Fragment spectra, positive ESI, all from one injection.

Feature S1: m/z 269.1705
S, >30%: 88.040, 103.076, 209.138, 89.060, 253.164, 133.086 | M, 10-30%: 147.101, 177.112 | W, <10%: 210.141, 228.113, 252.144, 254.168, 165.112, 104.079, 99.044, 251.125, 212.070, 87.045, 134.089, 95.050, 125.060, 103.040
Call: Tentative composition C10H25N2O6+. Estimated probability 0.61. RT = 104 s.
Fragment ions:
  88.040 C3H6NO2+
  89.060 C4H9O2+
  99.044 C5H7O2+
  103.076 C5H11O2+
  147.101 C7H15O3+
  165.112 C7H17O4+
  209.138 C9H21O5+
  252.144 C10H22NO6+

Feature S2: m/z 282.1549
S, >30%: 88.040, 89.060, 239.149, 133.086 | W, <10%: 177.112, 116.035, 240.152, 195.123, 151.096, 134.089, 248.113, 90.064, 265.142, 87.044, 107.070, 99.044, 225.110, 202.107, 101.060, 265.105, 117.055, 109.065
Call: Tentatively NC(=O)OCCOCCOCCOCCOCCO (C11H23NO7, [M+H]+). Likely class: Carboxylic acids and derivatives. Estimated probability 0.68. RT = 84 s.
Ranked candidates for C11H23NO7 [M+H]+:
  0.68 NC(=O)OCCOCCOCCOCCOCCO
  0.32 something else
Fragment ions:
  88.040 C3H6NO2+
  89.060 C4H9O2+
  116.035 C4H6NO3+
  151.096 C6H15O4+
  195.123 C8H19O5+
  239.149 C10H23O6+

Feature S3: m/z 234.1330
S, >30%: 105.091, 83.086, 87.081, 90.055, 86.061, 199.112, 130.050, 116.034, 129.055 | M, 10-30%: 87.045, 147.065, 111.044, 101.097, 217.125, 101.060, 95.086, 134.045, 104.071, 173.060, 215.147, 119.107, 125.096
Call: Tentative composition C10H20NO5+. Estimated probability 0.69. RT = 131 s.
Fragment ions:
  83.086 C6H11+
  86.061 C4H8NO+
  87.045 C4H7O2+
  87.081 C5H11O+
  90.055 C3H8NO2+
  95.086 C7H11+
  101.060 C5H9O2+
  101.097 C6H13O+
  104.071 C4H10NO2+
  105.091 C5H13O2+
  111.044 C6H7O2+
  116.034 C4H6NO3+
  119.107 C6H15O2+
  125.096 C8H13O+
  129.055 C6H9O3+
  130.050 C5H8NO3+
  134.045 C4H8NO4+
  147.065 C6H11O4+

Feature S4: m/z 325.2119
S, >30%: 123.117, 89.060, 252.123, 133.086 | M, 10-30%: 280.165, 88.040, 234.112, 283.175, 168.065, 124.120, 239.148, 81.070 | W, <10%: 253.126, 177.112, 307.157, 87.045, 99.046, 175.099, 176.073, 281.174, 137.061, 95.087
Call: Ranked ion formulas (unconfirmed): C17H29N2O4+ 0.87. Under C17H29N2O4+: fragments: 252.123 C13H18NO4+, 168.065 C8H10NO3+, 123.117 C9H15+, 88.040 C3H6NO2+, 87.045 C4H7O2+, 81.070 C6H9+. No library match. RT = 103 s

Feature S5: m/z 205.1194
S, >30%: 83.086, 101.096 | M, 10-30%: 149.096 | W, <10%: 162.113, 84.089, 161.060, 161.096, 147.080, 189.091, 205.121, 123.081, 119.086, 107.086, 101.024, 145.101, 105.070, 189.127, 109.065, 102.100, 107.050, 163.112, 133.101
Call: By mass alone: 162.113 C7H16NO3+, 161.096 C11H13O+, 149.096 C10H13O+, 101.096 C6H13O+, 83.086 C6H11+. No confident formula. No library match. RT = 131 s

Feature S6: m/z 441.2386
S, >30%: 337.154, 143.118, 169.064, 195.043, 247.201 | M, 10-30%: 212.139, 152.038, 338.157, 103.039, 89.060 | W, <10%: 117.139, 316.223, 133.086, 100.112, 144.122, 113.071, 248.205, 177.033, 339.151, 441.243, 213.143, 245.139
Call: By mass alone: 143.118 C7H15N2O+, 117.139 C6H17N2+, 113.071 C5H9N2O+, 103.039 C4H7O3+, 100.112 C6H14N+, 89.060 C4H9O2+. No confident formula. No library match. RT = 145 s

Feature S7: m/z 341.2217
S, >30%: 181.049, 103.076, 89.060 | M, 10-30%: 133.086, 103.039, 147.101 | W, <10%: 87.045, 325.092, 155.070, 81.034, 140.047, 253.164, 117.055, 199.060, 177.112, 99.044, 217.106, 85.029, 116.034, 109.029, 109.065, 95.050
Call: By mass alone: 147.101 C7H15O3+, 103.076 C5H11O2+, 103.039 C4H7O3+, 89.060 C4H9O2+, 87.045 C4H7O2+, 81.034 C5H5O+. Often a marker: 89.060 (polyethylene glycol unit); isomers are possible. No confident formula. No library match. RT = 138 s

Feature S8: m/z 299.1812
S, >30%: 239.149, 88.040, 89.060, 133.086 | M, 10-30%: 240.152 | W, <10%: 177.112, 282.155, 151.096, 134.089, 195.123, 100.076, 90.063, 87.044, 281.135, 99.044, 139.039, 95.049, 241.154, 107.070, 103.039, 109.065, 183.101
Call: Likely NC(=O)OCCOCCOCCOCCOCCO (C11H23NO7, [M+NH4]+). Estimated probability 0.74. RT = 81 s.
Ranked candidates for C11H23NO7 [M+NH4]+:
  0.74 NC(=O)OCCOCCOCCOCCOCCO
  0.26 something else
Fragment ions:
  88.040 C3H6NO2+
  89.060 C4H9O2+ (piece *CCOCCO)
  151.096 C6H15O4+ (piece *OCCOCCOCCO)
  239.149 C10H23O6+ (piece *OCCOCCOCCOCCOCCO)
  282.155 C11H24NO7+

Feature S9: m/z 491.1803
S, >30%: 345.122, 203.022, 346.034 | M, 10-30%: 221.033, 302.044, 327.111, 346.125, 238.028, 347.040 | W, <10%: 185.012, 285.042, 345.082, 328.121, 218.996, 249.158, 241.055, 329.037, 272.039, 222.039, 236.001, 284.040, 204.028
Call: Ranked ion formulas (unconfirmed): C19H31N4O9S+ 0.10. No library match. RT = 56 s

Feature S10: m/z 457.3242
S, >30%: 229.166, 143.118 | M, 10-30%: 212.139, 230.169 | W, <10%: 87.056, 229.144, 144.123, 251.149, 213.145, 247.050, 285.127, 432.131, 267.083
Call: C20H41N8O4+; most likely C10H20N4O2 as [2M+H]+. No structure assigned. This ion alone may not settle the call. Estimated probability 0.71. RT = 90 s.
Fragment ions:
  87.056 C3H7N2O+
  143.118 C7H15N2O+
  229.166 C10H21N4O2+

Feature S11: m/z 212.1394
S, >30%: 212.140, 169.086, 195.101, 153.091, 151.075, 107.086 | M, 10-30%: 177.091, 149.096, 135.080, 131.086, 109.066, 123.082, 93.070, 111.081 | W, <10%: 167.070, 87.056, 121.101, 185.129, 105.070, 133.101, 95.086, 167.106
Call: Tentative composition C10H18N3O2+. This ion alone may not settle the call. Estimated probability 0.90. RT = 88 s.
Fragment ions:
  87.056 C3H7N2O+
  93.070 C7H9+
  95.086 C7H11+
  105.070 C8H9+
  107.086 C8H11+
  111.081 C7H11O+
  121.101 C9H13+
  135.080 C9H11O+
  151.075 C9H11O2+
  153.091 C9H13O2+
  169.086 C7H11N3O2+•
  185.129 C9H17N2O2+
  212.140 precursor

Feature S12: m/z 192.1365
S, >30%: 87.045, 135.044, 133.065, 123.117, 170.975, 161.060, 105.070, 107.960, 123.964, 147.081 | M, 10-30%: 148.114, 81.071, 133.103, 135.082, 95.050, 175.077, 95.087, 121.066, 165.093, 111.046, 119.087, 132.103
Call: By mass alone: 123.117 C9H15+, 87.045 C4H7O2+. No confident formula. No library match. RT = 72 s

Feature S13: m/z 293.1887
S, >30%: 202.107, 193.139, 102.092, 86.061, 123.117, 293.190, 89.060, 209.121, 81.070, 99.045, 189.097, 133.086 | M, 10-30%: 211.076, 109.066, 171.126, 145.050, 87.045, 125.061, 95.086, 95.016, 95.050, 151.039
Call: By mass alone: 123.117 C9H15+, 102.092 C5H12NO+, 95.086 C7H11+, 95.050 C6H7O+, 89.060 C4H9O2+, 87.045 C4H7O2+, 86.061 C4H8NO+, 81.070 C6H9+. Often a marker: 89.060 (polyethylene glycol unit); isomers are possible. No confident formula. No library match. RT = 123 s

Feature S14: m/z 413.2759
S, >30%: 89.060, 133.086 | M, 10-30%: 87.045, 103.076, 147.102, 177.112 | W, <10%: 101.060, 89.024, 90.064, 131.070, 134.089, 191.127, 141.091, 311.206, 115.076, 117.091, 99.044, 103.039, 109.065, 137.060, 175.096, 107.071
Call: C19H41O9+; most likely C19H40O9 as [M+H]+. No structure assigned. Likely class: Organooxygen compounds. Estimated probability 0.89. RT = 160 s.
Fragment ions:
  87.045 C4H7O2+
  89.024 C3H5O3+
  89.060 C4H9O2+
  101.060 C5H9O2+
  103.076 C5H11O2+
  147.102 C7H15O3+

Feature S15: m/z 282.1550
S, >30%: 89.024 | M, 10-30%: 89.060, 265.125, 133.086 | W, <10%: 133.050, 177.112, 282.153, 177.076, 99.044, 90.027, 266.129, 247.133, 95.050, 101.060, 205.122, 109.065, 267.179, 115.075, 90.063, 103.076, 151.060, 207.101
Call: C11H24NO7+; most likely C11H20O7 as [M+NH4]+. No structure assigned. Estimated probability 0.90. RT = 117 s.
Ranked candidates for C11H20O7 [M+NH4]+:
  0.50 1,3,6,9,12,15-hexaoxacycloheptadecan-2-one, O=C1OCCOCCOCCOCCOCCO1
  0.50 something else
Fragment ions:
  89.024 C3H5O3+
  89.060 C4H9O2+
  99.044 C5H7O2+
  133.050 C5H9O4+
  177.076 C7H13O5+
  282.153 precursor

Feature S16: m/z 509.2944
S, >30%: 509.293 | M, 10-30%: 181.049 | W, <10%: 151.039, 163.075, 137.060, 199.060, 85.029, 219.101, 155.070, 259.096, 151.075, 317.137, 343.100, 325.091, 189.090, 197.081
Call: C22H46NaO11+; most likely C22H46O11 as [M+Na]+. No structure assigned. Likely class: Organooxygen compounds. This ion alone may not settle the call. Estimated probability 0.81. RT = 157 s.
Fragment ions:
  85.029 C4H5O2+
  137.060 C8H9O2+
  151.039 C8H7O3+
  163.075 C10H11O2+
  181.049 C9H9O4+
  199.060 C9H11O5+
  509.293 precursor

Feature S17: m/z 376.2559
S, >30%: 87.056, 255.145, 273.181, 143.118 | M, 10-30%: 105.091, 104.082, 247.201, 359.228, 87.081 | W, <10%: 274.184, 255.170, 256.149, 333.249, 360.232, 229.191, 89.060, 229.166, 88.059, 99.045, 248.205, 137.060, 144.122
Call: Ranked ion formulas (unconfirmed): C16H34N5O5+ 0.58. Top candidate: [M+H]+ of C16H33N5O5. Under C16H34N5O5+: assigned ions: 333.249 C15H33N4O4+, 273.181 C13H25N2O4+, 255.170 C13H23N2O3+, 247.201 C12H27N2O3+, 229.191 C12H25N2O2+, 229.166 C10H21N4O2+, 143.118 C7H15N2O+, 105.091 C5H13O2+, 104.082 C3H10N3O+, 87.081 C5H11O+, 87.056 C3H7N2O+. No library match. RT = 156 s

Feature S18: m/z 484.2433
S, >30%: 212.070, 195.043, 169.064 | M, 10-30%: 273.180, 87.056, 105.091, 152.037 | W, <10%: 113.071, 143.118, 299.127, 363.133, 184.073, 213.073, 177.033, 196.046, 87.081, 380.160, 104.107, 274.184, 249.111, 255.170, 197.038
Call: By mass alone: 143.118 C7H15N2O+, 113.071 C5H9N2O+, 105.091 C5H13O2+, 87.081 C5H11O+, 87.056 C3H7N2O+. No confident formula. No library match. RT = 142 s

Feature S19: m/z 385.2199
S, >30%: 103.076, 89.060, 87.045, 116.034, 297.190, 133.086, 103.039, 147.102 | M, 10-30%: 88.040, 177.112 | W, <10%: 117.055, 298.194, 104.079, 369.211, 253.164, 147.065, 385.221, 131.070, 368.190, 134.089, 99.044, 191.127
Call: Tentative composition C18H34NaO7+. This ion alone may not settle the call. Estimated probability 0.59. RT = 145 s.
Fragment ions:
  87.045 C4H7O2+
  89.060 C4H9O2+
  103.039 C4H7O3+
  103.076 C5H11O2+
  117.055 C5H9O3+
  147.065 C6H11O4+
  147.102 C7H15O3+
  253.164 C11H25O6+
  297.190 C13H29O7+
  385.221 precursor

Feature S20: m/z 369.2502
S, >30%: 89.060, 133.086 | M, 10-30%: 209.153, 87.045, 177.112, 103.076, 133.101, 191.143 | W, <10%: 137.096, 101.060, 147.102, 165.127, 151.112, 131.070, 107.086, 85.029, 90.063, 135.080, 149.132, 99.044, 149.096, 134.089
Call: By mass alone: 165.127 C11H17O+, 151.112 C10H15O+, 147.102 C7H15O3+, 137.096 C9H13O+, 131.070 C6H11O3+, 107.086 C8H11+, 103.076 C5H11O2+, 101.060 C5H9O2+, 89.060 C4H9O2+, 87.045 C4H7O2+. Often a marker: 89.060 (polyethylene glycol unit); isomers are possible. No confident formula. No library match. RT = 155 s

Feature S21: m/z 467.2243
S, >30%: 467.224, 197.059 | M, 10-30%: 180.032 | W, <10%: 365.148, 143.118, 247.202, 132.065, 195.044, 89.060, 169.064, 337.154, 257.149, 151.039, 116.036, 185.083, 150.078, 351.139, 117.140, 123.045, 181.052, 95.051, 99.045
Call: Tentative composition C19H40KO10+. This ion alone may not settle the call. RT = 146 s

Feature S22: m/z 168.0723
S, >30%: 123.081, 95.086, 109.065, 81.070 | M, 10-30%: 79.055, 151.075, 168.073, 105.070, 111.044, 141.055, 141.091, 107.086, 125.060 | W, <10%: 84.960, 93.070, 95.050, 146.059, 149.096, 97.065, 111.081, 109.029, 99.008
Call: By mass alone: 107.086 C8H11+, 105.070 C8H9+, 95.086 C7H11+, 93.070 C7H9+. No confident formula. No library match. RT = 124 s

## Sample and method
Listed for the study as a whole: Homo sapiens, environmental samples
Mass spectrometer: Orbitrap (Q-Exactive)
Study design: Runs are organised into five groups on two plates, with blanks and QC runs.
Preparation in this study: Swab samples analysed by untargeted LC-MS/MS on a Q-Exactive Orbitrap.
Material: swab
